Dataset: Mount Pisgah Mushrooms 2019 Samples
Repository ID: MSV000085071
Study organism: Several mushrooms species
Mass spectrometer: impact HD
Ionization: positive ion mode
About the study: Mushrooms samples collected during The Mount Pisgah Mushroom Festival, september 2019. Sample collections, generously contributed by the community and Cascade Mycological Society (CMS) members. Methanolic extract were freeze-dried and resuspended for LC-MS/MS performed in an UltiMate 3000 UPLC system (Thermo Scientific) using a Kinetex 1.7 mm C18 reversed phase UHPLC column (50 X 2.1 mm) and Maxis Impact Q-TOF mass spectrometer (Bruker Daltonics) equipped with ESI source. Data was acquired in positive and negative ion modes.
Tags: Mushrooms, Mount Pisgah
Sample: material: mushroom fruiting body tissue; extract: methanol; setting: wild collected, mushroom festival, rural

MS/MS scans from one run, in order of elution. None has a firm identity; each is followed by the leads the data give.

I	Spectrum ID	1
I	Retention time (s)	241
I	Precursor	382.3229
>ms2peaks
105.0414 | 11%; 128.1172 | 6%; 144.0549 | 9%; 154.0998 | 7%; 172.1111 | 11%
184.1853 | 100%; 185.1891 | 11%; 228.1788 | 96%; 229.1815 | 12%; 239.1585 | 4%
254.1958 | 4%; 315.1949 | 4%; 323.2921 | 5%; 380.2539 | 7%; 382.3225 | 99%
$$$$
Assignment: Small ions: 172.1111 C12H14N+.

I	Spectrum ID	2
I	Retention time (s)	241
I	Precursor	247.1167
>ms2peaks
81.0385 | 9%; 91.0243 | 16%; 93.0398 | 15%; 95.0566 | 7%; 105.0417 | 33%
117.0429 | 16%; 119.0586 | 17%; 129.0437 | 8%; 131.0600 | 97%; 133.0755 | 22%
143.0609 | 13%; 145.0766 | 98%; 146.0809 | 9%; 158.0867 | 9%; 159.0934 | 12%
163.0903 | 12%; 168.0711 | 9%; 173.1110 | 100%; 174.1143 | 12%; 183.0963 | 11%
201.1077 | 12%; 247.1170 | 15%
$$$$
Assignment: Small ions: 133.0755 C8H9N2+, 131.0600 C8H7N2+.

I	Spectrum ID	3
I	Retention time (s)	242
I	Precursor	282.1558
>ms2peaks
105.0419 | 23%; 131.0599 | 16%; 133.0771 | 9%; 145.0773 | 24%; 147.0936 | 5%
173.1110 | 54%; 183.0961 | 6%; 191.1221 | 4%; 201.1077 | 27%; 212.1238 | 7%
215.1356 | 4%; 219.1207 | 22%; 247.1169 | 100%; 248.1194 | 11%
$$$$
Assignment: Precursor loses H2O + NH3 to 247.1169. Small ions: 131.0599 C8H7N2+.

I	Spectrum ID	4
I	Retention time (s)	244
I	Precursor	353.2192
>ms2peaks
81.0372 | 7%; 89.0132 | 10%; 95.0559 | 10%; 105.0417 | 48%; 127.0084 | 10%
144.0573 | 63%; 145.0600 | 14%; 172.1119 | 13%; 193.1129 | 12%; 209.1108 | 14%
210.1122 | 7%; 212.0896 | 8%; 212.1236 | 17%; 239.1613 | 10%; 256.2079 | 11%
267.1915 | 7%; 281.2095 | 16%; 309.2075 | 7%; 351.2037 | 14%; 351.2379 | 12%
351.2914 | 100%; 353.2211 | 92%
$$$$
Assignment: Ion formula probably C20H30N2NaO2+. This scan alone may not settle the call.

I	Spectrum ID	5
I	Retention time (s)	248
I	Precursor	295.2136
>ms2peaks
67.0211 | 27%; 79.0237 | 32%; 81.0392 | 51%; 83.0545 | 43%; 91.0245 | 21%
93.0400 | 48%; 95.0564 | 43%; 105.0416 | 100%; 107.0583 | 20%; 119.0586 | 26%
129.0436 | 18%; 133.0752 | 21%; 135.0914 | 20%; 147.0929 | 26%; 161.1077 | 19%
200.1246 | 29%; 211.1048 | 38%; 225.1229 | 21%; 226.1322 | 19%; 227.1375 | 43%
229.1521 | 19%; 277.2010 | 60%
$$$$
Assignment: Small ions: 161.1077 C10H13N2+, 135.0914 C8H11N2+, 133.0752 C8H9N2+.

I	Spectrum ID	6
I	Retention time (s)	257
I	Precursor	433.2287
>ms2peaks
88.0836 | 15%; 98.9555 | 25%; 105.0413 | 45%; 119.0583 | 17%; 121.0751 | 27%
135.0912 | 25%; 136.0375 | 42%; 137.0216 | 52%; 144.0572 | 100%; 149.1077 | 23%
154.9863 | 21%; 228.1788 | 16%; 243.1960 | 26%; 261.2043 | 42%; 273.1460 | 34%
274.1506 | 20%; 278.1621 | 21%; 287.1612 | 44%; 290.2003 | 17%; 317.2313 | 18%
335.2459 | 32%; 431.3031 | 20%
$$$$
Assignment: Small ions: 149.1077 C9H13N2+, 135.0912 C8H11N2+.

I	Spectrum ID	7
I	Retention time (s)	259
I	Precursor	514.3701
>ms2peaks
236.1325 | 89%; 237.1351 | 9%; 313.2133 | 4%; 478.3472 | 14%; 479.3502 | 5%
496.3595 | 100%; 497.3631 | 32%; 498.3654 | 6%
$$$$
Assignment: Precursor loses H2O to 496.3595, 2 H2O to 478.3472.

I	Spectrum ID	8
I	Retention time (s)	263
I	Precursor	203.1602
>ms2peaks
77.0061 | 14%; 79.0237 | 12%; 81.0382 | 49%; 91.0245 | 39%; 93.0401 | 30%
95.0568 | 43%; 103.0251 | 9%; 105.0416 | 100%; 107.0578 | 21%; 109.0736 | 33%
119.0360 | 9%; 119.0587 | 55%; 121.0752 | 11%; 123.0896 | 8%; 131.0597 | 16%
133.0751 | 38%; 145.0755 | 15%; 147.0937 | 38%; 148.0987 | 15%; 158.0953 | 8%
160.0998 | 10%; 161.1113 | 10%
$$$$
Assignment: No annotation.

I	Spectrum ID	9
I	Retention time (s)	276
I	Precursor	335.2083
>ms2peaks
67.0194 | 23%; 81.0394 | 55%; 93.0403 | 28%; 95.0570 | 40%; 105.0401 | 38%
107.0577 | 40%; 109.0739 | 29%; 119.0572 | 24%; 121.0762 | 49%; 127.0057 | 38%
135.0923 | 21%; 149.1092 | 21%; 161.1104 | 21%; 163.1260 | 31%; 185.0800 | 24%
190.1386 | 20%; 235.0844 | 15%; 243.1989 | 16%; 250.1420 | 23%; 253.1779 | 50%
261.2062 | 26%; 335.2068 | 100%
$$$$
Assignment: Precursor loses C2H2O3 to 261.2062. Small ions: 121.0762 C7H9N2+.

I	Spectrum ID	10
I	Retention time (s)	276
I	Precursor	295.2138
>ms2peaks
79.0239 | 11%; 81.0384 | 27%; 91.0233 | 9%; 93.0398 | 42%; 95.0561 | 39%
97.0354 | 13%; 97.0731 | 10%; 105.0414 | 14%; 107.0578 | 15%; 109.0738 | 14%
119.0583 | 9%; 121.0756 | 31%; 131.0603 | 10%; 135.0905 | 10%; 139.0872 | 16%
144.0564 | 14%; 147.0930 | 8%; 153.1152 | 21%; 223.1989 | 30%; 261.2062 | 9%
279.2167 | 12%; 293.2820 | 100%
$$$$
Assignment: Small ions: 139.0872 C7H11N2O+, 131.0603 C8H7N2+, 121.0756 C7H9N2+.

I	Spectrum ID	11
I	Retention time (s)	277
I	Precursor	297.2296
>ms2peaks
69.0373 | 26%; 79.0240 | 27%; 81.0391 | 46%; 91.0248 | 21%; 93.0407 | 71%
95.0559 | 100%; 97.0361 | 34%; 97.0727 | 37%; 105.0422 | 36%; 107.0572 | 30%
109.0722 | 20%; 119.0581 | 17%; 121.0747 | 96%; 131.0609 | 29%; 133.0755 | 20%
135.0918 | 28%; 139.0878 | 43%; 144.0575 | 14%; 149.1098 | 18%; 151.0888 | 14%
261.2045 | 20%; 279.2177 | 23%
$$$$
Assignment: Precursor loses H2O to 279.2177. Small ions: 135.0918 C8H11N2+, 133.0755 C8H9N2+.

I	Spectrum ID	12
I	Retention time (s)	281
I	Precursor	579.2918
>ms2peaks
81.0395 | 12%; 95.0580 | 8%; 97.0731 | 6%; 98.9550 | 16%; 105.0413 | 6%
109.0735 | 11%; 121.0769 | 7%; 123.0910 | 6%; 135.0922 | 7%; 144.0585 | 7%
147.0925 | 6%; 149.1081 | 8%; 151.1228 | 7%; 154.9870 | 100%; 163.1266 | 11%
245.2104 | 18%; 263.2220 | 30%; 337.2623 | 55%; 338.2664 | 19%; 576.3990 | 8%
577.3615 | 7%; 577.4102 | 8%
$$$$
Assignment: Small ions: 151.1228 C9H15N2+, 135.0922 C8H11N2+, 123.0910 C7H11N2+.

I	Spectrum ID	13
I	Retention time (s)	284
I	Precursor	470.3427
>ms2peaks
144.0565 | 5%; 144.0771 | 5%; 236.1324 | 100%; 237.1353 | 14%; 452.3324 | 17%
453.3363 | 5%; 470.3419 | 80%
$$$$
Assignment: Precursor loses H2O to 452.3324. Formula candidates: C25H48N3O3S+, score 0.13.

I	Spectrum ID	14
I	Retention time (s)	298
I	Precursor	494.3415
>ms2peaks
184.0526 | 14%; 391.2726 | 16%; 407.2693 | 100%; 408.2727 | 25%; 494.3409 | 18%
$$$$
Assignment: Formula candidates: C28H49NO4P+, score 0.44.

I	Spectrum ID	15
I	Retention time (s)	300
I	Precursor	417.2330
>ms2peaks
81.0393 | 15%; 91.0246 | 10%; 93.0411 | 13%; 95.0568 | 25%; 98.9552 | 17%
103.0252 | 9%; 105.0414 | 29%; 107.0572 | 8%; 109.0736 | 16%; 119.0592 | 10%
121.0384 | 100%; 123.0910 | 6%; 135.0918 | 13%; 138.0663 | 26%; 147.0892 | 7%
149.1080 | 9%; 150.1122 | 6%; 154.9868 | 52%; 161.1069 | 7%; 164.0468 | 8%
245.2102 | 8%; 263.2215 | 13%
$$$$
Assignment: Small ions: 161.1069 C10H13N2+, 150.1122 C6H16NO3+, 135.0918 C8H11N2+, 123.0910 C7H11N2+.

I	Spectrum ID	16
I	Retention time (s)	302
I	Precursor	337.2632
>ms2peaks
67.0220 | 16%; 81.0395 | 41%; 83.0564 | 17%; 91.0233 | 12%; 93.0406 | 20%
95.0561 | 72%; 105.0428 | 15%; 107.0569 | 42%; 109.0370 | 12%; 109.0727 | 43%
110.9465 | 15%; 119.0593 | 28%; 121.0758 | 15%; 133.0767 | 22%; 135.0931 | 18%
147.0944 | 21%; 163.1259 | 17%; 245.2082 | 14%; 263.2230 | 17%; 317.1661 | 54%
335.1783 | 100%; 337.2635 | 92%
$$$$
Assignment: Small ions: 121.0758 C7H9N2+.

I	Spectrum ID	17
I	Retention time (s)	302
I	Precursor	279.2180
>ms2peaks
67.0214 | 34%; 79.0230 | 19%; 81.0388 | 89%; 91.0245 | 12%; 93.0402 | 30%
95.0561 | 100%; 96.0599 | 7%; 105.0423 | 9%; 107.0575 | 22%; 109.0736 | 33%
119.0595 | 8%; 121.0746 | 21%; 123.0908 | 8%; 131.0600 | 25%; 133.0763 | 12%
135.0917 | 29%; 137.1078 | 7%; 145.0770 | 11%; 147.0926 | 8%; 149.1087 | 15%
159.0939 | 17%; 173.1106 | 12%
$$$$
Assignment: Small ions: 137.1078 C8H13N2+, 135.0917 C8H11N2+, 133.0763 C8H9N2+.

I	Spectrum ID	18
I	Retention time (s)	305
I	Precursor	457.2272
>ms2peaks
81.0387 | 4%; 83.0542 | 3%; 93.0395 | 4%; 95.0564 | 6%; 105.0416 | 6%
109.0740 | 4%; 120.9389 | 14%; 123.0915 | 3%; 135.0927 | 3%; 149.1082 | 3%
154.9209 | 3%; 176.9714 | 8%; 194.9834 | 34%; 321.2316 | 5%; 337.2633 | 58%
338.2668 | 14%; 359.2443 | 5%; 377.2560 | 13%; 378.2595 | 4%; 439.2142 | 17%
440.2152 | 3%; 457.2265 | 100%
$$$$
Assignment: Precursor loses H2O to 439.2142. Small ions: 123.0915 C7H11N2+.

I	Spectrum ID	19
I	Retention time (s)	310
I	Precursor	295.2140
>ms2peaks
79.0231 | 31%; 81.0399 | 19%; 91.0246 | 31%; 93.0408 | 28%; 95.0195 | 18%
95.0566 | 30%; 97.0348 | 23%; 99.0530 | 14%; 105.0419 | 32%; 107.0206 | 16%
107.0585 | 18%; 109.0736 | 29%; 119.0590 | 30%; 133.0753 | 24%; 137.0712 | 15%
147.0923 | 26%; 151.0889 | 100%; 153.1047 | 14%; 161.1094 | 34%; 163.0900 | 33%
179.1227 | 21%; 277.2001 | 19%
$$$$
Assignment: Small ions: 137.0712 C7H9N2O+, 133.0753 C8H9N2+.

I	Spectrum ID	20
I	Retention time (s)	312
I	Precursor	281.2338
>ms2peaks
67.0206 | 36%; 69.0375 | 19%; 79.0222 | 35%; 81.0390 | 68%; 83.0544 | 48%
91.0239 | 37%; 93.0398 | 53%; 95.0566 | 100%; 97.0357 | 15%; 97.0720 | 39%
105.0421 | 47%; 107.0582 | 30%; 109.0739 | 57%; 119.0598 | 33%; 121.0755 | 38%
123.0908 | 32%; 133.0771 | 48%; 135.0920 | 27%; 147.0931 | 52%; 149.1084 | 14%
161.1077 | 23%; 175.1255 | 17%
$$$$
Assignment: Small ions: 135.0920 C8H11N2+, 121.0755 C7H9N2+.

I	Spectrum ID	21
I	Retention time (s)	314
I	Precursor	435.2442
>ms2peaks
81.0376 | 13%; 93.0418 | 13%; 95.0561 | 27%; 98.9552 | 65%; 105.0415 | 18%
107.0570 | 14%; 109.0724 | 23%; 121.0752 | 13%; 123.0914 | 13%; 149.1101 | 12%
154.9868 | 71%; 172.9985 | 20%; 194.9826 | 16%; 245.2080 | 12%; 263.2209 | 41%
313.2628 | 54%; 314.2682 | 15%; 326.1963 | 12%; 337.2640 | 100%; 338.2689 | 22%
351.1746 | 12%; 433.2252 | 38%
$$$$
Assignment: Small ions: 123.0914 C7H11N2+, 121.0752 C7H9N2+.

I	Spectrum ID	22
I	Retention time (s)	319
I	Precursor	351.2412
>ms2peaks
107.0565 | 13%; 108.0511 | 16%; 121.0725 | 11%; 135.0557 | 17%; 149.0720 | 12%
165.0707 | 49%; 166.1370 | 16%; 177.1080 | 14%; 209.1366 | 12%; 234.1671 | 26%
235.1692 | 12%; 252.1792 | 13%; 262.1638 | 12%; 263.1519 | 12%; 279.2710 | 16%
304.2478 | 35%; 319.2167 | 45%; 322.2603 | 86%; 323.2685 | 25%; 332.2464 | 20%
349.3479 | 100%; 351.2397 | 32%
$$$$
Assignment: Ion formula probably C21H32N2NaO+. Another ion of the same compound would help confirm this. Much of the strong signal is not assigned to this ion.
